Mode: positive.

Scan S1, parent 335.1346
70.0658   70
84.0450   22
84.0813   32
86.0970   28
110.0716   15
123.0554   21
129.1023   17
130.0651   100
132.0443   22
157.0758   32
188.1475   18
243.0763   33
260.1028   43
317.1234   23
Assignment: Neutral losses: C2H5NO2 to 260.1028. Candidate ion formulas, none certain: C15H19N4O5+ (score 0.70, explains 96%). If right, neutral C15H18N4O5, [M+H]+. Assuming C15H19N4O5+: peaks explained: 317.1234 C15H17N4O4+, 260.1028 C13H14N3O3+, 243.0763 C13H11N2O3+, 157.0758 C10H9N2+, 132.0443 C8H6NO+, 130.0651 C9H8N+, 129.1023 C6H13N2O+, 123.0554 C6H7N2O+, 110.0716 C5H8N3+, 86.0970 C5H12N+, 84.0813 C5H10N+, 84.0450 C4H6NO+, 70.0658 C4H8N+. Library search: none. Energy setting: 27.5.

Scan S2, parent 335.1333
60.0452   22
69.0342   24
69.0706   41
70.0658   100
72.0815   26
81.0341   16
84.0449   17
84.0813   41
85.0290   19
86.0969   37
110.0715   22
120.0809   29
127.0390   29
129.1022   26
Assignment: Low-mass fragments fit 120.0809 C8H10N+, 86.0969 C5H12N+, 85.0290 C4H5O2+, 84.0813 C5H10N+, 84.0449 C4H6NO+, 81.0341 C5H5O+, 72.0815 C4H10N+, 70.0658 C4H8N+, 69.0706 C5H9+, 69.0342 C4H5O+, 60.0452 C2H6NO+. Commonly read as 120.0809 (phenylalanine immonium), 86.0969 (leucine or isoleucine immonium), 84.0813 (lysine or pipecolate immonium), though other structures fit. Formula: undetermined. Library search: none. Energy setting: 27.5.

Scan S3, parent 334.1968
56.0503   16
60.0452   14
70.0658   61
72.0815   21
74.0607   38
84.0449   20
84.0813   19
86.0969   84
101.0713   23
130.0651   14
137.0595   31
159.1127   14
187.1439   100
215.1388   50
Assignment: Tentatively Leu-Thr-Thr, CC(C)CC(N)C(=O)NC(C(=O)NC(C(=O)O)C(C)O)C(C)O or a related isomer (C14H27N3O6, [M+H]+). Energy setting: 27.5.
Possible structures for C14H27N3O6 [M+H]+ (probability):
- Leu-Thr-Thr, CC(C)CC(N)C(=O)NC(C(=O)NC(C(=O)O)C(C)O)C(C)O: 0.28
- Ile-Thr-Thr, CCC(C)C(N)C(=O)NC(C(=O)NC(C(=O)O)C(C)O)C(C)O: 0.08
- not listed: 0.64
Fragment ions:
- 215.1388 = C10H19N2O3+ (loss of C4H9NO3)
- 187.1439 = C9H19N2O2+ (loss of C5H9NO4)
- 159.1127 = C7H15N2O2+ (loss of C7H13NO4)
- 137.0595 = C8H9O2+ (loss of C6H19N3O4)
- 130.0651 = C9H8N+
- 101.0713 = C4H9N2O+
- 86.0969 = C5H12N+
- 84.0813 = C5H10N+
- 84.0449 = C4H6NO+
- 74.0607 = C3H8NO+
- 72.0815 = C4H10N+
- 70.0658 = C4H8N+
- 60.0452 = C2H6NO+
- 56.0503 = C3H6N+

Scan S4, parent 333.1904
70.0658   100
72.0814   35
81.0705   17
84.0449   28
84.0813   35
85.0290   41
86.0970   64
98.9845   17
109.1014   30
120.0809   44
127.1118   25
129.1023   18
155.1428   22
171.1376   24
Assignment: Neutral losses: C6H10O5 to 171.1376. Low-mass fragments fit 120.0809 C8H10N+, 109.1014 C8H13+, 86.0970 C5H12N+, 85.0290 C4H5O2+, 84.0813 C5H10N+, 84.0449 C4H6NO+, 81.0705 C6H9+, 72.0814 C4H10N+, 70.0658 C4H8N+. Commonly read as 120.0809 (phenylalanine immonium), 86.0970 (leucine or isoleucine immonium), 84.0813 (lysine or pipecolate immonium), though other structures fit. Formula: undetermined. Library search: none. Energy setting: 27.5.

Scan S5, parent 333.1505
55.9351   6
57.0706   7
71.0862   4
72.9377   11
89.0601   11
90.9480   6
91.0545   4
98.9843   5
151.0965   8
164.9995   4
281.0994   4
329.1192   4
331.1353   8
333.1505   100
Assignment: Low-mass fragments fit 91.0545 C7H7+, 89.0601 C4H9O2+, 71.0862 C5H11+, 57.0706 C4H9+. Commonly read as 91.0545 (benzyl or tropylium), 89.0601 (polyethylene glycol unit), though other structures fit. Formula: undetermined. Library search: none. Energy setting: 27.5.

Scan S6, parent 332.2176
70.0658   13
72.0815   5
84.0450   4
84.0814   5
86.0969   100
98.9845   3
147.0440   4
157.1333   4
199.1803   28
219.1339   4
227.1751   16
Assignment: Likely formula C15H29N3O5 ([M+H]+, ion C15H30N3O5+). Likely class: Polypeptides. Energy setting: 27.5.
Possible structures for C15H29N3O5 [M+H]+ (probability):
- Ile-Ile-Ser, CCC(C)C(N)C(=O)NC(C(=O)NC(CO)C(=O)O)C(C)CC: 0.09
- Ile-Leu-Ser, CCC(C)C(N)C(=O)NC(CC(C)C)C(=O)NC(CO)C(=O)O: 0.08
- Leu-Ile-Ser, CCC(C)C(NC(=O)C(N)CC(C)C)C(=O)NC(CO)C(=O)O: 0.07
- Leu-Leu-Ser, CC(C)CC(N)C(=O)NC(CC(C)C)C(=O)NC(CO)C(=O)O: 0.05
- not listed: 0.71
Fragment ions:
- 227.1751 = C12H23N2O2+ (loss of C3H7NO3)
- 199.1803 = C11H23N2O+ (loss of C4H7NO4)
- 157.1333 = C8H17N2O+ (loss of C7H13NO4)
- 86.0969 = C5H12N+
- 84.0814 = C5H10N+
- 72.0815 = C4H10N+
- 70.0658 = C4H8N+

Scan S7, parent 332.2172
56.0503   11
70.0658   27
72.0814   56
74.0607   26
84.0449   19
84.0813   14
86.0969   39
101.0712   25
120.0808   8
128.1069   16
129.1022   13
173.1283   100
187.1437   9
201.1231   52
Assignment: Likely formula C15H29N3O5 ([M+H]+, ion C15H30N3O5+). Energy setting: 27.5.
Possible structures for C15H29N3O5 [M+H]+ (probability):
- Thr-Val-Leu, CC(C)CC(NC(=O)C(NC(=O)C(N)C(C)O)C(C)C)C(=O)O: 0.20
- Thr-Val-Ile, CCC(C)C(NC(=O)C(NC(=O)C(N)C(C)O)C(C)C)C(=O)O: 0.14
- not listed: 0.66
Fragment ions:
- 201.1231 = C9H17N2O3+ (loss of C6H13NO2)
- 187.1437 = C9H19N2O2+ (loss of C6H11NO3)
- 173.1283 = C8H17N2O2+ (loss of C7H13NO3)
- 129.1022 = C6H13N2O+
- 128.1069 = C7H14NO+
- 120.0808 = C8H10N+
- 101.0712 = C4H9N2O+
- 86.0969 = C5H12N+
- 84.0813 = C5H10N+
- 84.0449 = C4H6NO+
- 74.0607 = C3H8NO+
- 72.0814 = C4H10N+
- 70.0658 = C4H8N+
- 56.0503 = C3H6N+

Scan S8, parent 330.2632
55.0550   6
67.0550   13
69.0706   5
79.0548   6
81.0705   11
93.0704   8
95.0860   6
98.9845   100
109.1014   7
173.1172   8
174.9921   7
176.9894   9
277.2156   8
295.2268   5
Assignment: Likely formula C18H32O4 ([M+NH4]+, ion C18H36NO4+). Some main peaks are unassigned, so the spectrum may be mixed. Energy setting: 27.5.

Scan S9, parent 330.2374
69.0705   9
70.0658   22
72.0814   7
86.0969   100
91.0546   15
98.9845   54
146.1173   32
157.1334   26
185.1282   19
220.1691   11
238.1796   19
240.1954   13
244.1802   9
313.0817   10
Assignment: Best ion formula, uncertain: C16H32N3O4+. The call may need more than this one scan. Energy setting: 27.5.
Fragment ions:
- 244.1802 = C15H22N3+ (loss of CH10O4)
- 240.1954 = C14H26NO2+ (loss of C2H6N2O2)
- 238.1796 = C14H24NO2+ (loss of C2H8N2O2)
- 220.1691 = C14H22NO+ (loss of C2H10N2O3)
- 185.1282 = C9H17N2O2+ (loss of C7H15NO2)
- 157.1334 = C8H17N2O+ (loss of C8H15NO3)
- 146.1173 = C7H16NO2+ (loss of C9H16N2O2)
- 91.0546 = C7H7+
- 86.0969 = C5H12N+
- 72.0814 = C4H10N+
- 70.0658 = C4H8N+
- 69.0705 = C5H9+

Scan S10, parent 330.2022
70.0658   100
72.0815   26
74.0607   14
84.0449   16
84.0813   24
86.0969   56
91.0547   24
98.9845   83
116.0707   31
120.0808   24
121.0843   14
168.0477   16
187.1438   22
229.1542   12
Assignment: Likely formula C15H27N3O5 ([M+H]+, ion C15H28N3O5+). Energy setting: 27.5.
Possible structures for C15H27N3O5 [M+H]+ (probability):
- Thr-Ile-Pro, CCC(C)C(NC(=O)C(N)C(C)O)C(=O)N1CCCC1C(=O)O: 0.18
- Thr-Pro-Ile, CCC(C)C(NC(=O)C1CCCN1C(=O)C(N)C(C)O)C(=O)O: 0.04
- not listed: 0.78
Fragment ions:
- 229.1542 = C11H21N2O3+ (loss of C4H7NO2)
- 187.1438 = C9H19N2O2+ (loss of C6H9NO3)
- 120.0808 = C8H10N+
- 116.0707 = C5H10NO2+
- 91.0547 = C7H7+
- 86.0969 = C5H12N+
- 84.0813 = C5H10N+
- 84.0449 = C4H6NO+
- 74.0607 = C3H8NO+
- 72.0815 = C4H10N+
- 70.0658 = C4H8N+

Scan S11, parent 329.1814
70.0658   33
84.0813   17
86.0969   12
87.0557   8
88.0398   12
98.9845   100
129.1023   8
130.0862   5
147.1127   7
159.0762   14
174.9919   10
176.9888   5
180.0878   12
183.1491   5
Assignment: Low-mass fragments fit 159.0762 C6H11N2O3+, 147.1127 C6H15N2O2+, 88.0398 C3H6NO2+, 87.0557 C3H7N2O+, 86.0969 C5H12N+, 84.0813 C5H10N+, 70.0658 C4H8N+. Commonly read as 84.0813 (lysine or pipecolate immonium), 70.0658 (proline immonium), though other structures fit. Formula: undetermined. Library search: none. Energy setting: 27.5.

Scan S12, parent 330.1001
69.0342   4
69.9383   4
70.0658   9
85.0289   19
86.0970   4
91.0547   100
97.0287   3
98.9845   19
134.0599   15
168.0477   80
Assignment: Tentatively Desulfobenzylglucosinolate, OCC1OC(SC(Cc2ccccc2)=NO)C(O)C(O)C1O (C14H19NO6S, [M+H]+). Energy setting: 27.5.
Possible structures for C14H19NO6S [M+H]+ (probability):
- Desulfobenzylglucosinolate, OCC1OC(SC(Cc2ccccc2)=NO)C(O)C(O)C1O: 0.52
- not listed: 0.48
Fragment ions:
- 168.0477 = C8H10NOS+ (loss of C6H10O5)
- 134.0599 = C8H8NO+ (loss of C6H12O5S)
- 91.0547 = C7H7+
- 86.0970 = C5H12N+
- 85.0289 = C4H5O2+
- 70.0658 = C4H8N+
- 69.0342 = C4H5O+

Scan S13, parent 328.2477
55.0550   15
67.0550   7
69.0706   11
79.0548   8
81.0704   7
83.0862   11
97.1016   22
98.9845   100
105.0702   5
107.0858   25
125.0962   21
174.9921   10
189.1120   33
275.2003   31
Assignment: The ion is C18H34NO4+. Energy setting: 27.5.
Fragment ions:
- 275.2003 = C18H27O2+ (loss of 2 H2O + NH3)
- 189.1120 = C9H17O4+ (loss of C9H17N)
- 125.0962 = C8H13O+
- 107.0858 = C8H11+
- 105.0702 = C8H9+
- 97.1016 = C7H13+
- 83.0862 = C6H11+
- 81.0704 = C6H9+
- 79.0548 = C6H7+
- 69.0706 = C5H9+
- 67.0550 = C5H7+
- 55.0550 = C4H7+

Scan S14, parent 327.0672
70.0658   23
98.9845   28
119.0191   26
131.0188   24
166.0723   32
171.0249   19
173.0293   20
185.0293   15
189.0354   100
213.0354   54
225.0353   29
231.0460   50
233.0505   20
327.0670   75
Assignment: Low-mass fragments fit 70.0658 C4H8N+. Commonly read as 70.0658 (proline immonium), though other structures fit. Formula: undetermined. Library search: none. Energy setting: 27.5.

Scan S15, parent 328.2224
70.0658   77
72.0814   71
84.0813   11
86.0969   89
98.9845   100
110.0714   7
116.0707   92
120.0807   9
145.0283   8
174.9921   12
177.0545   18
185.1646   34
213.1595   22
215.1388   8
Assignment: The ion is C16H30N3O4+. Energy setting: 27.5.
Fragment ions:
- 215.1388 = C10H19N2O3+ (loss of C6H11NO)
- 213.1595 = C11H21N2O2+ (loss of C5H9NO2)
- 185.1646 = C10H21N2O+ (loss of C6H9NO3)
- 177.0545 = C10H9O3+ (loss of C6H21N3O)
- 145.0283 = C9H5O2+ (loss of C7H25N3O2)
- 120.0807 = C8H10N+
- 116.0707 = C5H10NO2+
- 110.0714 = C5H8N3+
- 86.0969 = C5H12N+
- 84.0813 = C5H10N+
- 72.0814 = C4H10N+
- 70.0658 = C4H8N+

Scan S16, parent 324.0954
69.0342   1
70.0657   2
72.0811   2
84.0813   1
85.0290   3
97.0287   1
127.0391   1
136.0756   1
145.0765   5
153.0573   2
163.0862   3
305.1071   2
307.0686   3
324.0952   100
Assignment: Neutral losses: NH3 to 307.0686. Candidate ion formulas, none certain: C10H19N3O7P+ (score 0.59, explains 83%); C15H15N3NaO4+ (score 0.29, explains 83%). Assuming C10H19N3O7P+: fragment formulas: 307.0686 C10H16N2O7P+, 163.0862 C9H11N2O+, 145.0765 C9H9N2+, 136.0756 C8H10NO+, 127.0391 C6H7O3+, 97.0287 C5H5O2+, 85.0290 C4H5O2+, 84.0813 C5H10N+, 72.0811 C4H10N+, 70.0657 C4H8N+, 69.0342 C4H5O+. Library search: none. Energy setting: 27.5.

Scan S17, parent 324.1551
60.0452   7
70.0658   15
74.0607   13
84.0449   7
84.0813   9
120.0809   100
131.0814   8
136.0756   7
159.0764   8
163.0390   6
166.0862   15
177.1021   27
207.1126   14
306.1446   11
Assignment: [M+H]+ of C15H21N3O5; probably Ala-Ser-Phe, CC(N)C(=O)NC(CO)C(=O)NC(Cc1ccccc1)C(=O)O or a near isomer. Energy setting: 27.5.
Possible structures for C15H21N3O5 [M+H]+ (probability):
- Ala-Ser-Phe, CC(N)C(=O)NC(CO)C(=O)NC(Cc1ccccc1)C(=O)O: 0.73
- not listed: 0.27
Fragment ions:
- 306.1446 = C15H20N3O4+ (loss of H2O)
- 207.1126 = C11H15N2O2+ (loss of C4H7NO3)
- 177.1021 = C10H13N2O+ (loss of C5H9NO4)
- 166.0862 = C9H12NO2+ (loss of C6H10N2O3)
- 163.0390 = C9H7O3+ (loss of C6H15N3O2)
- 159.0764 = C6H11N2O3+ (loss of C9H11NO2)
- 136.0756 = C8H10NO+ (loss of C7H12N2O4)
- 131.0814 = C5H11N2O2+ (loss of C10H11NO3)
- 120.0809 = C8H10N+
- 84.0813 = C5H10N+
- 84.0449 = C4H6NO+
- 74.0607 = C3H8NO+
- 70.0658 = C4H8N+
- 60.0452 = C2H6NO+

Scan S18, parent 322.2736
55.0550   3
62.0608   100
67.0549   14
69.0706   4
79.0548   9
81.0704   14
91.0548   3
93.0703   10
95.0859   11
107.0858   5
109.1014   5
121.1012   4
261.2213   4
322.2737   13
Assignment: A weak lead: NAE 18:3, C20H35NO2, [M+H]+. Energy setting: 27.5.
Fragment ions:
- 322.2737 = C20H36NO2+ precursor
- 121.1012 = C9H13+
- 109.1014 = C8H13+
- 107.0858 = C8H11+
- 95.0859 = C7H11+
- 93.0703 = C7H9+
- 81.0704 = C6H9+
- 79.0548 = C6H7+
- 67.0549 = C5H7+
- 62.0608 = C2H8NO+

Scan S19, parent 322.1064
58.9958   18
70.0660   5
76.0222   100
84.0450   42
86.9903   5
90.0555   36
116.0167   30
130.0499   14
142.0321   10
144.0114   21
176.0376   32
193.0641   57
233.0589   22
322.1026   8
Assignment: Tentatively COC(=O)CNC(=O)C(CS)NC(=O)CCC(N)C(=O)O or a related isomer (C11H19N3O6S, [M+H]+). Energy setting: 27.5.
Possible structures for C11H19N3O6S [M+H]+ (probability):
- COC(=O)CNC(=O)C(CS)NC(=O)CCC(N)C(=O)O: 0.63
- not listed: 0.37
Fragment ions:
- 233.0589 = C8H13N2O4S+ (loss of C3H7NO2)
- 193.0641 = C6H13N2O3S+ (loss of C5H7NO3)
- 176.0376 = C6H10NO3S+ (loss of C5H10N2O3)
- 144.0114 = C5H6NO2S+ (loss of C6H14N2O4)
- 142.0321 = C6H8NOS+ (loss of C5H12N2O5)
- 130.0499 = C5H8NO3+ (loss of C6H12N2O3S)
- 116.0167 = C4H6NOS+
- 90.0555 = C3H8NO2+
- 86.9903 = C3H3OS+
- 84.0450 = C4H6NO+
- 76.0222 = C2H6NS+
- 70.0660 = C4H8N+
- 58.9958 = C2H3S+

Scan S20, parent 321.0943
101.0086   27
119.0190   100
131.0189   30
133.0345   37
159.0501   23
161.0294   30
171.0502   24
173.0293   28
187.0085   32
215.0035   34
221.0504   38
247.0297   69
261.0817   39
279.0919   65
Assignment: Formula: undetermined. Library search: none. Energy setting: 27.5.

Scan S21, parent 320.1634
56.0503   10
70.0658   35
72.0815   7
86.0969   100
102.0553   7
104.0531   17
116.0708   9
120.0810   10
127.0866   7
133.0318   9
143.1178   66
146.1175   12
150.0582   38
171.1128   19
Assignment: Low-mass fragments fit 120.0810 C8H10N+, 116.0708 C5H10NO2+, 102.0553 C4H8NO2+, 86.0969 C5H12N+, 72.0815 C4H10N+, 70.0658 C4H8N+, 56.0503 C3H6N+. Commonly read as 86.0969 (leucine or isoleucine immonium), 70.0658 (proline immonium), though other structures fit. Candidate ion formulas, none certain: C13H26N3O4S+ (score 0.46, explains 100%). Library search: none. Energy setting: 27.5.

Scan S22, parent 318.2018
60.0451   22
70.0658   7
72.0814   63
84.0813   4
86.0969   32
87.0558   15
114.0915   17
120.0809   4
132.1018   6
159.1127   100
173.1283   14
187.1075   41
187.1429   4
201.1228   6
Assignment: Tentatively Ser-Val-Leu, CC(C)CC(NC(=O)C(NC(=O)C(N)CO)C(C)C)C(=O)O or a related isomer (C14H27N3O5, [M+H]+). Energy setting: 27.5.
Possible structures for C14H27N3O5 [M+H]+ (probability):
- Ser-Val-Ile, CCC(C)C(NC(=O)C(NC(=O)C(N)CO)C(C)C)C(=O)O: 0.20
- Ser-Val-Leu, CC(C)CC(NC(=O)C(NC(=O)C(N)CO)C(C)C)C(=O)O: 0.15
- Ser-Leu-Val, CC(C)CC(NC(=O)C(N)CO)C(=O)NC(C(=O)O)C(C)C: 0.07
- not listed: 0.58
Fragment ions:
- 201.1228 = C9H17N2O3+ (loss of C5H11NO2)
- 187.1075 = C8H15N2O3+ (loss of C6H13NO2)
- 173.1283 = C8H17N2O2+ (loss of C6H11NO3)
- 159.1127 = C7H15N2O2+ (loss of C7H13NO3)
- 132.1018 = C6H14NO2+ (loss of C8H14N2O3)
- 120.0809 = C8H10N+ (loss of C6H18N2O5)
- 114.0915 = C6H12NO+
- 87.0558 = C3H7N2O+
- 86.0969 = C5H12N+
- 84.0813 = C5H10N+
- 72.0814 = C4H10N+
- 70.0658 = C4H8N+
- 60.0451 = C2H6NO+

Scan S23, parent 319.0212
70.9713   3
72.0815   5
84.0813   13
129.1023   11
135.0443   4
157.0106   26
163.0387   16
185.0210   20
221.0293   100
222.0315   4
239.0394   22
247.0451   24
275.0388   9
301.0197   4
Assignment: Low-mass fragments fit 84.0813 C5H10N+, 72.0815 C4H10N+. Formula: undetermined. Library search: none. Energy setting: 27.5.

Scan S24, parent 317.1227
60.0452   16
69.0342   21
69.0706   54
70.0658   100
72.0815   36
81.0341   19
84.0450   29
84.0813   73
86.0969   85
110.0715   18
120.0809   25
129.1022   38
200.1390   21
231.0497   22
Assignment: Candidate ion formulas, none certain: C15H17N4O4+ (score 0.55, explains 91%). If right, neutral C15H16N4O4, [M+H]+. Assuming C15H17N4O4+: fragment formulas: 120.0809 C8H10N+, 110.0715 C5H8N3+, 86.0969 C5H12N+, 84.0813 C5H10N+, 84.0450 C4H6NO+, 81.0341 C5H5O+, 72.0815 C4H10N+, 70.0658 C4H8N+, 69.0706 C5H9+, 69.0342 C4H5O+, 60.0452 C2H6NO+. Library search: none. Energy setting: 27.5.

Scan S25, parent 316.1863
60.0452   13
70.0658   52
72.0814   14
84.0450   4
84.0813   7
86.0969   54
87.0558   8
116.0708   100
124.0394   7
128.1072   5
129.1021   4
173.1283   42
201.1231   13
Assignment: Tentatively Ser-Leu-Pro, CC(C)CC(NC(=O)C(N)CO)C(=O)N1CCCC1C(=O)O or a related isomer (C14H25N3O5, [M+H]+). Likely class: Carboxylic acids and derivatives. Energy setting: 27.5.
Possible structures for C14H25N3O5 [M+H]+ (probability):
- Ser-Ile-Pro, CCC(C)C(NC(=O)C(N)CO)C(=O)N1CCCC1C(=O)O: 0.17
- Ser-Leu-Pro, CC(C)CC(NC(=O)C(N)CO)C(=O)N1CCCC1C(=O)O: 0.05
- Ile-Ser-Pro, CCC(C)C(N)C(=O)NC(CO)C(=O)N1CCCC1C(=O)O: 0.05
- not listed: 0.73
Fragment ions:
- 201.1231 = C9H17N2O3+ (loss of C5H9NO2)
- 173.1283 = C8H17N2O2+ (loss of C6H9NO3)
- 129.1021 = C6H13N2O+ (loss of C8H13NO4)
- 128.1072 = C7H14NO+ (loss of C7H12N2O4)
- 124.0394 = C6H6NO2+ (loss of C8H20N2O3)
- 116.0708 = C5H10NO2+
- 87.0558 = C3H7N2O+
- 86.0969 = C5H12N+
- 84.0813 = C5H10N+
- 84.0450 = C4H6NO+
- 72.0814 = C4H10N+
- 70.0658 = C4H8N+
- 60.0452 = C2H6NO+

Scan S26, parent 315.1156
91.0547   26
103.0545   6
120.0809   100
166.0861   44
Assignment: Best ion formula, uncertain: C17H19N2O2S+. Energy setting: 27.5.
Possible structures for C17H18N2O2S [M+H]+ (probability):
- 2-(benzylcarbamothioylamino)-3-phenylpropanoic acid, O=C(O)C(Cc1ccccc1)NC(=S)NCc1ccccc1: 0.10
- not listed: 0.90
Fragment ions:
- 166.0861 = C9H12NO2+ (loss of C8H7NS)
- 120.0809 = C8H10N+ (loss of C9H9NO2S)
- 103.0545 = C8H7+
- 91.0547 = C7H7+

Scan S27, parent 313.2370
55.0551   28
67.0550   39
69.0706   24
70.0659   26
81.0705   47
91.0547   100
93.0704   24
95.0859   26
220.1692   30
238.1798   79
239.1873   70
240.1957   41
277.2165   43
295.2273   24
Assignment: Neutral losses: H2O to 295.2273, 2 H2O to 277.2165. Low-mass fragments fit 95.0859 C7H11+, 93.0704 C7H9+, 91.0547 C7H7+, 81.0705 C6H9+, 70.0659 C4H8N+, 69.0706 C5H9+, 67.0550 C5H7+, 55.0551 C4H7+. Commonly read as 91.0547 (benzyl or tropylium), 70.0659 (proline immonium), though other structures fit. Formula: undetermined. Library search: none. Energy setting: 27.5.

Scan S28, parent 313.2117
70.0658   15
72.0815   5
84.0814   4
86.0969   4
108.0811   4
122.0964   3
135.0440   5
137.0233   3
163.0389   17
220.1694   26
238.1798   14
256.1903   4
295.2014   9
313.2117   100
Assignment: Best ion formula, uncertain: C16H29N2O4+. Energy setting: 27.5.
Fragment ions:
- 313.2117 = C16H29N2O4+ precursor
- 295.2014 = C16H27N2O3+ (loss of H2O)
- 256.1903 = C14H26NO3+ (loss of C2H3NO)
- 238.1798 = C14H24NO2+ (loss of C2H5NO2)
- 220.1694 = C14H22NO+ (loss of C2H7NO3)
- 163.0389 = C9H7O3+ (loss of C7H22N2O)
- 137.0233 = C7H5O3+ (loss of C9H24N2O)
- 135.0440 = C8H7O2+ (loss of C8H22N2O2)
- 122.0964 = C8H12N+ (loss of C8H17NO4)
- 108.0811 = C7H10N+
- 86.0969 = C5H12N+
- 84.0814 = C5H10N+
- 72.0815 = C4H10N+
- 70.0658 = C4H8N+

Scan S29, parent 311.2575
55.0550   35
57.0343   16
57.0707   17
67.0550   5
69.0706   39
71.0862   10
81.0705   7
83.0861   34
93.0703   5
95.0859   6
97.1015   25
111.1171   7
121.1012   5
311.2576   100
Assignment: A weak lead: MG 16:1, C19H36O4, [M+H-H2O]+. Energy setting: 27.5.
Fragment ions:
- 311.2576 = C19H35O3+ precursor
- 121.1012 = C9H13+ (loss of C10H22O3)
- 111.1171 = C8H15+
- 97.1015 = C7H13+
- 95.0859 = C7H11+
- 93.0703 = C7H9+
- 83.0861 = C6H11+
- 81.0705 = C6H9+
- 71.0862 = C5H11+
- 69.0706 = C5H9+
- 67.0550 = C5H7+
- 57.0707 = C4H9+
- 57.0343 = C3H5O+
- 55.0550 = C4H7+

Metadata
Study organism: Carica papaya
MS platform: Q Exactive
Data set: Reference metabolome of Carica papaya, several tissues, redundant spectra removed
